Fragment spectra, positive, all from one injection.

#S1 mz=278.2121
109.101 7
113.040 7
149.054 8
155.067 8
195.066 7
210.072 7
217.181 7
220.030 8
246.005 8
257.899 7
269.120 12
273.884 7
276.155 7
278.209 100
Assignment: Tentative composition C17H28NO2+. Another ion of the same compound would help confirm this. It comes off at 4.6 min.

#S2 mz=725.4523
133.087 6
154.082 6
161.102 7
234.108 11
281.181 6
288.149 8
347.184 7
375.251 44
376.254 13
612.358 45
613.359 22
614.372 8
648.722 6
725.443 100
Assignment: C38H62N4NaO8+; most likely C38H62N4O8 as [M+Na]+. No structure assigned. This scan alone may not settle the call. Estimated probability 0.80. It comes off at 6.9 min.
Assigned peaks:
  725.443 precursor
  161.102 C5H13N4O2+
  154.082 C3H12N3O4+

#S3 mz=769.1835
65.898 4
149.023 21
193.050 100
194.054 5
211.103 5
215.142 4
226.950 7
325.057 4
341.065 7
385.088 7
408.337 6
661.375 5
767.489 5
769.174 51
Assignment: Tentatively O=C1OCCOC(=O)c2ccc(cc2)C(=O)OCCOC(=O)c2ccc(cc2)C(=O)OCCOC(=O)c2ccc(cc2)C(=O)OCCOC(=O)c2ccc1cc2 (C40H32O16, [M+H]+). Estimated probability 0.68. It comes off at 7.6 min.
Assigned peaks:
  769.174 precursor
  341.065 C18H13O7+
  215.142 C15H19O+
  193.050 C10H9O4+
  149.023 C8H5O3+

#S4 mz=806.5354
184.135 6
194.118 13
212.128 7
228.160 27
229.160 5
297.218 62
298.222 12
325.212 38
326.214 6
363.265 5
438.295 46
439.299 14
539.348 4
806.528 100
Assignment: C42H72N5O10+; most likely C42H71N5O10 as [M+H]+. No structure assigned. Class: Peptidomimetics. Estimated probability 0.85. It comes off at 7.7 min.
Assigned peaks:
  806.528 precursor
  229.160 C16H21O+
  228.160 C12H22NO3+
  212.128 C11H18NO3+
  194.118 C11H16NO2+
  184.135 C10H18NO2+

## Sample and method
Source: Cyanobacteria
MS platform: maXis
Preparation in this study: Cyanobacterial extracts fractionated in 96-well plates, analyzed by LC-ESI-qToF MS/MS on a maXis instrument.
Method: LC-ESI-qToF MS/MS, maXis
Dataset: Cyanobacteria
